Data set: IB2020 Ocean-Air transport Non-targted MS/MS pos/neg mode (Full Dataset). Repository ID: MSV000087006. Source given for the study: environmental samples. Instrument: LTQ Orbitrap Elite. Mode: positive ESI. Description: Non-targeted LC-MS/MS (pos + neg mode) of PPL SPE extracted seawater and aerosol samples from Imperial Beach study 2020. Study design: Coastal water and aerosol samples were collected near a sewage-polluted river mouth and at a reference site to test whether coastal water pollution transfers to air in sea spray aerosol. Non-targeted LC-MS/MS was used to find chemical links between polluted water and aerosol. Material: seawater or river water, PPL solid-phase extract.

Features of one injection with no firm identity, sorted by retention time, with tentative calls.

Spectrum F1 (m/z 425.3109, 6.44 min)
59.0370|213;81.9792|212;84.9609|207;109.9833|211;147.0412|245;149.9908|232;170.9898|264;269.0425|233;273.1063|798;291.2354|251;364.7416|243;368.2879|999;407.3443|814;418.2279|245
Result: The ion is C21H45O8+. A better scan would help confirm this.

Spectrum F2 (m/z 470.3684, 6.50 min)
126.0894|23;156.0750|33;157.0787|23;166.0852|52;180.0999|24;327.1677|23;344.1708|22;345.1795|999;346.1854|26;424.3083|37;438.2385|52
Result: The ion is C23H52NO8+. A better scan would help confirm this.

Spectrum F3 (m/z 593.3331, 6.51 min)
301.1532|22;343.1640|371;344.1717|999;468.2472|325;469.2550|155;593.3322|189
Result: C33H45N4O6+; most likely C33H44N4O6 as [M+H]+. No structure assigned. Estimated probability 0.73.
Peak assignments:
- 343.1640 = C19H23N2O4+
- 344.1717 = C19H24N2O4+•
- 468.2472 = C26H34N3O5+ (loss of C7H11NO)
- 593.3322 = C33H45N4O6+ (precursor)
Chance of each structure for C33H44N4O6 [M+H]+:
- CCC1=C(C)C(Cc2[nH]c(C=C3N=C(CC4NC(=O)C(C)C4CC)C(C)=C3CCC(=O)O)c(CCC(=O)O)c2C)NC1=O (in silico): 16%
- something else: 84%

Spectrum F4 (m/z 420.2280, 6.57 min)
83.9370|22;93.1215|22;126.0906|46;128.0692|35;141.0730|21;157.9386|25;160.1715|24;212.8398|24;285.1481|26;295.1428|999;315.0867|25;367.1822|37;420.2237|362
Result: C25H30N3O3+; most likely C25H29N3O3 as [M+H]+. No structure assigned. Estimated probability 0.89.
Peak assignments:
- 126.0906 = C7H12NO+
- 295.1428 = C18H19N2O2+ (loss of C7H11NO)
- 420.2237 = C25H30N3O3+ (precursor)

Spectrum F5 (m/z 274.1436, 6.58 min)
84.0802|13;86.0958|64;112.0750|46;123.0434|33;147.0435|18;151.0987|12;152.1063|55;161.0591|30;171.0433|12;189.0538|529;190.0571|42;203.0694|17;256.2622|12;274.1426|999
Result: Tentatively O=C(C=CC=Cc1ccc(O)c(O)c1)N1CCCCC1 (C16H19NO3, [M+H]+). Estimated probability 0.66.
Peak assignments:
- 86.0958 = C5H12N+ (loss of C11H8O3)
- 112.0750 = C6H10NO+ (loss of C10H10O2)
- 123.0434 = C7H7O2+ (loss of C9H13NO)
- 152.1063 = C9H14NO+ (loss of C7H6O2)
- 161.0591 = C10H9O2+ (loss of C6H11NO)
- 189.0538 = C11H9O3+ (loss of C5H11N)
- 274.1426 = C16H20NO3+ (precursor)
Chance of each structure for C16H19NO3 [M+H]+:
- O=C(C=CC=Cc1ccc(O)c(O)c1)N1CCCCC1: 66%
- something else: 34%

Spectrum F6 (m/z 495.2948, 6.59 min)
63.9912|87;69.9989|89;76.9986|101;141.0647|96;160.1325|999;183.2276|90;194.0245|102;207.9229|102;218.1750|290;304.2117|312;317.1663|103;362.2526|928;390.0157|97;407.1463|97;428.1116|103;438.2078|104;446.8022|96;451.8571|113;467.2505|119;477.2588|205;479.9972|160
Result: Low-mass fragments fit 160.1325 C8H18NO2+, 141.0647 C6H9N2O2+.

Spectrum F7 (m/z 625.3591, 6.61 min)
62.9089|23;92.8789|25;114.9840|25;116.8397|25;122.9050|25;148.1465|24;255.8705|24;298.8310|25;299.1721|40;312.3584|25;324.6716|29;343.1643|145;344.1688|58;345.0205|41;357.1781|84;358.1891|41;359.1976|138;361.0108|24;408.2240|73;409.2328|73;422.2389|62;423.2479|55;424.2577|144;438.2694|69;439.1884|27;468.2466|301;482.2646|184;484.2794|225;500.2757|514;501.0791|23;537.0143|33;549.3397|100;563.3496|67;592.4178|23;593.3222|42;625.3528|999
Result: Best ion formula, uncertain: C34H49N4O7+. Estimated probability 0.51.
Peak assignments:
- 343.1643 = C19H23N2O4+
- 357.1781 = C20H25N2O4+
- 358.1891 = C23H24N3O+
- 359.1976 = C23H25N3O+•
- 408.2240 = C21H32N2O6+•
- 409.2328 = C24H31N3O3+•
- 422.2389 = C22H34N2O6+•
- 423.2479 = C22H35N2O6+
- 424.2577 = C25H34N3O3+
- 438.2694 = C23H38N2O6+•
- 468.2466 = C26H34N3O5+ (loss of C8H15NO2)
- 482.2646 = C29H38O6+•
- 500.2757 = C32H38NO4+ (loss of C2H11N3O3)
- 549.3397 = C32H45N4O4+ (loss of C2H4O3)
- 625.3528 = C34H49N4O7+ (precursor)

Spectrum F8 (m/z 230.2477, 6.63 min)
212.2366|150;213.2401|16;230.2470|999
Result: C14H32NO+; most likely C14H31NO as [M+H]+. No structure assigned. Estimated probability 0.97.
Peak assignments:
- 212.2366 = C14H30N+ (loss of H2O)
- 230.2470 = C14H32NO+ (precursor)

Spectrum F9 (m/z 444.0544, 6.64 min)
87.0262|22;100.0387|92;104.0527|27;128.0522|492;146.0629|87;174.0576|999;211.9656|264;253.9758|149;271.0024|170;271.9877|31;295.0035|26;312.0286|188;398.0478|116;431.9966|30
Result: Likely Cc1onc(-c2c(Cl)cccc2Cl)c1C(=O)NCC1NC(C(=O)O)C(C)(C)S1 (C18H19Cl2N3O4S, [M+H]+). Likely class: Carboxylic acids and derivatives. Estimated probability 0.74.
Peak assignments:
- 100.0387 = C4H6NO2+
- 128.0522 = C6H10NS+
- 146.0629 = C6H12NOS+
- 174.0576 = C7H12NO2S+
- 211.9656 = C9H4Cl2NO+
- 271.0024 = C11H9Cl2N2O2+ (loss of C7H11NO2S)
- 312.0286 = C13H12Cl2N3O2+ (loss of C5H8O2S)
- 398.0478 = C17H18Cl2N3O2S+ (loss of CH2O2)
Chance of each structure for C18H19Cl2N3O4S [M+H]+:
- Cc1onc(-c2c(Cl)cccc2Cl)c1C(=O)NCC1NC(C(=O)O)C(C)(C)S1: 74%
- something else: 26%

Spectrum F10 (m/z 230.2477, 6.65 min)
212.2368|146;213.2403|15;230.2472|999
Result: C14H32NO+; most likely C14H31NO as [M+H]+. No structure assigned. Estimated probability 0.97.
Peak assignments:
- 212.2368 = C14H30N+ (loss of H2O)
- 230.2472 = C14H32NO+ (precursor)

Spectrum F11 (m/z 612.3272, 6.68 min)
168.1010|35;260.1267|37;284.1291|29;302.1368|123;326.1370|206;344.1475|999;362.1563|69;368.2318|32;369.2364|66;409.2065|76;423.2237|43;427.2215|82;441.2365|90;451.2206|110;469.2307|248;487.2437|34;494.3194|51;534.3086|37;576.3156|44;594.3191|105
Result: C33H46N3O8+; most likely C33H45N3O8 as [M+H]+. No structure assigned. A better scan would help confirm this. Estimated probability 0.72.
Peak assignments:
- 302.1368 = C17H20NO4+
- 326.1370 = C19H20NO4+
- 344.1475 = C19H22NO5+
- 369.2364 = C19H33N2O5+
- 427.2215 = C24H31N2O5+ (loss of C9H15NO3)
- 441.2365 = C25H33N2O5+ (loss of C8H13NO3)
- 451.2206 = C26H31N2O5+ (loss of C7H15NO3)
- 469.2307 = C26H33N2O6+ (loss of C7H13NO2)

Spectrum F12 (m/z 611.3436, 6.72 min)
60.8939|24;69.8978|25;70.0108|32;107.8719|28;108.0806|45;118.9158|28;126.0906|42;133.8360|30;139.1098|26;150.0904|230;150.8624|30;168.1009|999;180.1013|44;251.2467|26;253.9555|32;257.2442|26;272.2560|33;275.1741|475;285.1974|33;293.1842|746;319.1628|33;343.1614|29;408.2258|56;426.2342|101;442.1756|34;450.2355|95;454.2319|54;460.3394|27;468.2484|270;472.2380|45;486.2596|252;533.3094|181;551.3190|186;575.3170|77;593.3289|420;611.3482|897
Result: Neutral losses: C2H4O2 to 551.3190. Low-mass fragments fit 150.0904 C9H12NO+. Candidate ion formulas, none certain: C33H47N4O7+ (89% of fragment height).

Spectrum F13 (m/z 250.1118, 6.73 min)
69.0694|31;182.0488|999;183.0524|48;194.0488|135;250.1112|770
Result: Tentatively N-(3-methylbut-2-enyl)-2-methylsulfanyl-7H-purin-6-amine, CSc1nc(NCC=C(C)C)c2[nH]cnc2n1 (C11H15N5S, [M+H]+). Estimated probability 0.62.
Peak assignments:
- 182.0488 = C6H8N5S+ (loss of C5H8)
- 194.0488 = C7H8N5S+ (loss of C4H8)
- 250.1112 = C11H16N5S+ (precursor)
Chance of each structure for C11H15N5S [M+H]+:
- N-(3-methylbut-2-enyl)-2-methylsulfanyl-7H-purin-6-amine, CSc1nc(NCC=C(C)C)c2[nH]cnc2n1: 62%
- something else: 38%

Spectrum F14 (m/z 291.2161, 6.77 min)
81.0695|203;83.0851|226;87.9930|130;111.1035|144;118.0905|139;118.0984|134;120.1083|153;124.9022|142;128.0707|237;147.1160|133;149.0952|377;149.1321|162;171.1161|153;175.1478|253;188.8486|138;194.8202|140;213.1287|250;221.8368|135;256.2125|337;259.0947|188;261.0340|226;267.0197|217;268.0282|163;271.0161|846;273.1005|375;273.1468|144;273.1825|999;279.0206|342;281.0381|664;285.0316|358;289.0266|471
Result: Low-mass fragments fit 83.0851 C6H11+, 81.0695 C6H9+.

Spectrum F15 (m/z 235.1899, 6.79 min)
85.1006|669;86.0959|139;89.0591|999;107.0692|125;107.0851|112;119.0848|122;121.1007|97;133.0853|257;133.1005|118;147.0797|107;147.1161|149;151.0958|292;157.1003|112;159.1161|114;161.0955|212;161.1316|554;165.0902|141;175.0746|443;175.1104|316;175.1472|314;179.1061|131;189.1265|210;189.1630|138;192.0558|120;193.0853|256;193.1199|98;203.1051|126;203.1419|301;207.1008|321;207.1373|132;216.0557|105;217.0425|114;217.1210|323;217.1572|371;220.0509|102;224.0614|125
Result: Low-mass fragments fit 151.0958 C6H15O4+, 133.0853 C6H13O3+, 89.0591 C4H9O2+, 86.0959 C5H12N+, 85.1006 C6H13+. Possible markers: 133.0853 (polyethylene glycol unit), 89.0591 (polyethylene glycol unit).

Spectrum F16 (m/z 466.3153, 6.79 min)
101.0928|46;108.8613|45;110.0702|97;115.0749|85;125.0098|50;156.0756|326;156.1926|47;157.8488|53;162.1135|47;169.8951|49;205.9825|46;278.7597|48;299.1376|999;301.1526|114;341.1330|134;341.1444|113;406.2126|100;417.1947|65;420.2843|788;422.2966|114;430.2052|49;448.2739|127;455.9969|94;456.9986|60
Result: Best ion formula, uncertain: C26H44NO6+. A better scan would help confirm this.
